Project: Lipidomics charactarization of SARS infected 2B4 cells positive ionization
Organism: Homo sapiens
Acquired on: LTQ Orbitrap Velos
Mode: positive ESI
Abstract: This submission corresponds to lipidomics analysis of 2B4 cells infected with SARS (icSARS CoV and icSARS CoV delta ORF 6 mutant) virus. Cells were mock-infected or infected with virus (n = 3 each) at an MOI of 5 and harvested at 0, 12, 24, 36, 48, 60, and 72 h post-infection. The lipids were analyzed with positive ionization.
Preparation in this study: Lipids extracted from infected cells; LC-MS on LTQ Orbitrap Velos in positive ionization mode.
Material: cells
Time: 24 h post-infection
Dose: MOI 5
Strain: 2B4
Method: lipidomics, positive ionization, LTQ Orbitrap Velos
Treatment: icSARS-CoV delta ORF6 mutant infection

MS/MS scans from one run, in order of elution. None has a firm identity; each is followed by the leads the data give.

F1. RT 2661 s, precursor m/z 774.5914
184.0107 100 / 184.9395 5 / 185.9902 1 / 198.0269 8 / 385.2510 20
390.2726 60 "C20H41NO4P+" / 508.2869 1 / 633.5546 6 "C37H78O5P+ (C6H7NO3 lost)" / 649.5288 1 / 650.5566 4
651.5689 2 / 730.5554 6 / 731.5369 15 / 756.6010 8
What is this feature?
Best ion formula, uncertain: C43H85NO8P+. A better scan would help confirm this. Confidence 0.59.

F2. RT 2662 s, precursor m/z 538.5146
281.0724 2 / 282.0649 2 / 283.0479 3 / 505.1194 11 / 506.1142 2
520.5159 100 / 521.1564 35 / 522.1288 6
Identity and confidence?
The ion is C34H68NO3+. A better scan would help confirm this. Much of the strong signal is not assigned to this ion.

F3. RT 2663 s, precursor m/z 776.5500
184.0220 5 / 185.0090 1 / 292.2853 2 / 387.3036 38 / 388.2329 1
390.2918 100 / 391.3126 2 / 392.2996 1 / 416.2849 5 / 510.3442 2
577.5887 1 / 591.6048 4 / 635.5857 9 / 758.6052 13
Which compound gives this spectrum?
The ion is C45H79NO7P+. A better scan would help confirm this.

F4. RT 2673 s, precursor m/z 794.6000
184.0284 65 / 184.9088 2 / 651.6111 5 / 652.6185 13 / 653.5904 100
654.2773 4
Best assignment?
Best ion formula, uncertain: C46H85NO7P+.

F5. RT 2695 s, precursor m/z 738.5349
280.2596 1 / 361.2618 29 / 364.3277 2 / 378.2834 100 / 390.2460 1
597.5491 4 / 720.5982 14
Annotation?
The ion is C42H77NO7P+. A better scan would help confirm this.

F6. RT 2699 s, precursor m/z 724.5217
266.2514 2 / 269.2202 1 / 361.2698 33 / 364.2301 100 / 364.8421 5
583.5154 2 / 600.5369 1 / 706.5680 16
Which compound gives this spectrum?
Best ion formula, uncertain: C41H75NO7P+.

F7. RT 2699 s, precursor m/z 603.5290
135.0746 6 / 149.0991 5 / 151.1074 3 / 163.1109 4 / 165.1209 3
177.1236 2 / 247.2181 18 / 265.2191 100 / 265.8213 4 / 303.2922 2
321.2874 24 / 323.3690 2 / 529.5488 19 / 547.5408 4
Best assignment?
The ion is C39H71O4+. A better scan would help confirm this. Much of the strong signal is not assigned to this ion.

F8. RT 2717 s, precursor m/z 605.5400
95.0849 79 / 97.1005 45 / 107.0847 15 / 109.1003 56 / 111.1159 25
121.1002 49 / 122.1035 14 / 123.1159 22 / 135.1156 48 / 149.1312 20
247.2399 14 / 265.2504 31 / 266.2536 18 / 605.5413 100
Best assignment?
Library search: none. Formula candidates: C34H73N2O6+ (75% of fragment height). Fragments with one fitting formula: 149.1312 C11H17+, 135.1156 C10H15+, 123.1159 C9H15+, 121.1002 C9H13+, 111.1159 C8H15+, 109.1003 C8H13+, 107.0847 C8H11+, 97.1005 C7H13+, 95.0849 C7H11+.

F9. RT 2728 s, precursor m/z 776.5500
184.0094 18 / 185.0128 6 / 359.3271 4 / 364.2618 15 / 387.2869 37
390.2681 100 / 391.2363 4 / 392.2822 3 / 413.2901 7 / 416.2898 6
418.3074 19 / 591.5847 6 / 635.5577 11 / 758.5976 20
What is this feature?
Best ion formula, uncertain: C45H79NO7P+. A better scan would help confirm this.

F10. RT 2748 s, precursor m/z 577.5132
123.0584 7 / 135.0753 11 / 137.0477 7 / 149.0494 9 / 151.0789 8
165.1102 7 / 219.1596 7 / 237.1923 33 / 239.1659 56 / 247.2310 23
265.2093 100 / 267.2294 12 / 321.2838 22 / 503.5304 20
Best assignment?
The ion is C37H69O4+. A better scan would help confirm this.

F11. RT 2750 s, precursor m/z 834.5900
184.0113 100 "C5H8NNaO3P+" / 524.4974 1 / 550.4110 1 / 649.5507 7 "C44H73O3+ (C2H13NNaO5P lost)" / 650.6371 1
651.5720 3 / 747.5535 2 / 774.6595 9 / 775.5989 20 / 776.6266 3
Best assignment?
Probably PC 38:3, C46H86NO8P, as [M+Na]+. This ion alone may not settle the call. Confidence 0.76.

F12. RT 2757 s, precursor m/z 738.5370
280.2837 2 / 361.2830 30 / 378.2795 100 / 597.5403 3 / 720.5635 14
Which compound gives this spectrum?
The ion is C42H77NO7P+. A better scan would help confirm this.

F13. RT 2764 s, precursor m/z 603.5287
135.0501 6 / 149.0331 6 / 151.1290 3 / 163.1793 3 / 247.1830 16
263.1866 5 / 265.2134 100 "C17H29O2+" / 267.2703 4 / 319.3041 4 / 321.2666 21
339.2772 3 / 341.3391 5 "C22H45O2+" / 529.5239 18 / 547.5851 4
Which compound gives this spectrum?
Best ion formula, uncertain: C39H71O4+. Confidence 0.66.

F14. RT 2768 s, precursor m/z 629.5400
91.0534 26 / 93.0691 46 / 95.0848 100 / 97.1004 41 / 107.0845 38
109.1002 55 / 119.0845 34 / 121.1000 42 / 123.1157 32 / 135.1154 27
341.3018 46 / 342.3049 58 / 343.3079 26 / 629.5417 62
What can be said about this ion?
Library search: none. Formula: undetermined. Fragments with one fitting formula: 135.1154 C10H15+, 123.1157 C9H15+, 121.1000 C9H13+, 119.0845 C9H11+, 109.1002 C8H13+, 107.0845 C8H11+, 97.1004 C7H13+, 95.0848 C7H11+, 93.0691 C7H9+, 91.0534 C7H7+. Often a marker: 91.0534 (benzyl or tropylium); isomers are possible.

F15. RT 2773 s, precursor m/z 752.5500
91.0536 30 "C7H7+" / 93.0691 43 "C7H9+" / 95.0848 63 "C7H11+" / 105.0690 19 "C8H9+" / 107.0846 37 "C8H11+"
109.1003 32 "C8H13+" / 119.0846 28 "C9H11+" / 121.1001 36 "C9H13+" / 131.0844 20 "C10H11+" / 133.1000 23 "C10H13+"
184.0718 32 "C5H15NO4P+" / 292.2973 57 "C20H38N+" / 363.2857 100 "C23H39O3+" / 390.2723 30 "C24H38O4+•"
What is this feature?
Best ion formula, uncertain: C43H79NO7P+. A better scan would help confirm this. Confidence 0.68.

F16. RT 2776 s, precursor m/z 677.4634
184.0718 3 / 415.2358 1 / 439.1994 2 / 453.2141 1 / 509.2770 17 "C31H42O4P+ (C12H24 lost)"
565.3395 100 "C35H50O4P+ (C8H16 lost)" / 621.4017 25 "C39H58O4P+ (C4H8 lost)" / 677.4636 2 "precursor"
Which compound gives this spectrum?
Best ion formula, uncertain: C43H66O4P+. Confidence 0.52.

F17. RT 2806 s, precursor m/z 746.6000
184.0276 100 "C8H9O3P+•" / 184.9929 14 / 186.0074 4 / 481.4349 1 / 504.3755 2
505.3598 4 / 506.3750 2 / 603.5787 1 / 604.5874 2 / 605.5612 14
703.5189 2
What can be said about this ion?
Best ion formula, uncertain: C42H85NO7P+. A better scan would help confirm this. Confidence 0.79.

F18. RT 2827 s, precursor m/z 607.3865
95.0849 2 / 327.0755 6 "C18H16O4P+" / 383.1373 32 "C22H24O4P+" / 439.1997 86 "C26H32O4P+ (C12H24 lost)" / 495.2616 100 "C30H40O4P+ (C8H16 lost)"
551.3245 4 "C34H48O4P+ (C4H8 lost)"
What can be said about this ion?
Ion C38H56O4P+, likely [M+H]+ of C38H55O4P; structure open. Likely class: Organic phosphoric acids and derivatives. Confidence 0.88.
Ranked candidates for C38H55O4P [M+H]+: 16% CC(C)(C)c1ccc(OP(=O)(Oc2ccc(C(C)(C)C)cc2C(C)(C)C)Oc2ccc(C(C)(C)C)cc2C(C)(C)C)cc1 (in silico) | 4% (2-tert-butylphenyl) bis(2,4-ditert-butylphenyl) phosphate, CC(C)(C)c1ccc(OP(=O)(Oc2ccccc2C(C)(C)C)Oc2ccc(C(C)(C)C)cc2C(C)(C)C)c(C(C)(C)C)c1 | 80% none of these

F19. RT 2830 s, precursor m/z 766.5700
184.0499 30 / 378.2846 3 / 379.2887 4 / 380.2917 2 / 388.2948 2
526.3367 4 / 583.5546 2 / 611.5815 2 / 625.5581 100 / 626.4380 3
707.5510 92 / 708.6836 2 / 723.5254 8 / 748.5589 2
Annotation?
Best ion formula, uncertain: C44H81NO7P+. A better scan would help confirm this.

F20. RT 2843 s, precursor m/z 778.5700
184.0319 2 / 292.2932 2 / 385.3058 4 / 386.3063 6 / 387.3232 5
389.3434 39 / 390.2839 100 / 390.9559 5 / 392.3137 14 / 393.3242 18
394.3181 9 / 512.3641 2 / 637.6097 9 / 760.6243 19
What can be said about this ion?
The ion is C45H81NO7P+. A better scan would help confirm this.

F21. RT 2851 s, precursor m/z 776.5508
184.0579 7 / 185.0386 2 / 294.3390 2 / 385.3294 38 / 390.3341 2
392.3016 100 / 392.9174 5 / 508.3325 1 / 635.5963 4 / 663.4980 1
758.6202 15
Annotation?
Best ion formula, uncertain: C45H79NO7P+. Confidence 0.61.

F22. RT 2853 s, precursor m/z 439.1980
327.0759 100 "C18H16O4P+ (C8H16 lost)" / 328.0794 10 / 383.1376 67 "C22H24O4P+ (C4H8 lost)" / 384.1409 9 / 439.2002 17 "precursor"
Which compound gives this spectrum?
Ion C26H32O4P+, likely [M+H]+ of C26H31O4P; structure open. Confidence 0.78.
Ranked candidates for C26H31O4P [M+H]+: 30% bis(4-tert-butylphenyl) phenyl phosphate, CC(C)(C)c1ccc(OP(=O)(Oc2ccccc2)Oc2ccc(C(C)(C)C)cc2)cc1 | 12% bis(2-tert-butylphenyl) phenyl phosphate, CC(C)(C)c1ccccc1OP(=O)(Oc1ccccc1)Oc1ccccc1C(C)(C)C | 3% (2,4-ditert-butylphenyl) diphenyl phosphate, CC(C)(C)c1ccc(OP(=O)(Oc2ccccc2)Oc2ccccc2)c(C(C)(C)C)c1 | 55% none of these

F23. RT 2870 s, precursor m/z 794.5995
184.0419 100 / 184.8079 4 / 508.4295 3 / 526.3896 12 / 653.5943 32 "C41H82O3P+ (C5H3NO4 lost)"
654.2218 1 / 735.5955 8
Annotation?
Best ion formula, uncertain: C46H85NO7P+. Confidence 0.60.

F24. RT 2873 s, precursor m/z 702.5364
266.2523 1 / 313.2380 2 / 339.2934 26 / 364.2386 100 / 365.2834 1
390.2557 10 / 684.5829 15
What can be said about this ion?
The ion is C39H77NO7P+. A better scan would help confirm this.

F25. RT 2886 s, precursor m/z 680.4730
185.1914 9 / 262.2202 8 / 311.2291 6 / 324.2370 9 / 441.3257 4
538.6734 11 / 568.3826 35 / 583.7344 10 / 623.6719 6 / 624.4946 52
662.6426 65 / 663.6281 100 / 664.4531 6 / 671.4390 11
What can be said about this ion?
Best ion formula, uncertain: C42H67NO4P+. This ion alone may not settle the call. Much of the strong signal is not assigned to this ion.

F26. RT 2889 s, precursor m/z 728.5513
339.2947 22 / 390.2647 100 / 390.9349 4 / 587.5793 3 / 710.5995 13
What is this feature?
The ion is C41H79NO7P+. A better scan would help confirm this. Confidence 0.95.

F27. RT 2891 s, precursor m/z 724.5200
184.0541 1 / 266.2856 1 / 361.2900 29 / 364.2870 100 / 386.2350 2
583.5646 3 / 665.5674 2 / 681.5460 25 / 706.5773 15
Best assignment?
Best ion formula, uncertain: C41H75NO7P+. Likely class: Glycerophospholipids. A better scan would help confirm this. Confidence 0.90.

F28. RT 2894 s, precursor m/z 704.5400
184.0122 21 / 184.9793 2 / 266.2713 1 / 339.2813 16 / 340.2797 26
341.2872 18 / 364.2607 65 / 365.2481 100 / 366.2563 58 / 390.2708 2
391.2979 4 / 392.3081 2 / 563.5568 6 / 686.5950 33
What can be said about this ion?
Best ion formula, uncertain: C42H74NO7+. A better scan would help confirm this.

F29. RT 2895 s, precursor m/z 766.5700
184.0173 33 / 378.2666 5 / 379.2704 2 / 389.3032 2 / 390.3594 2
404.3044 2 / 480.3466 1 / 526.3574 4 / 611.6689 2 / 625.5737 100 "C42H75NO2+•"
707.5530 22 / 723.6261 4 / 748.5745 2 / 749.5624 3
Which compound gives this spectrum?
Best ion formula, uncertain: C44H81NO7P+. A better scan would help confirm this. Confidence 0.61.
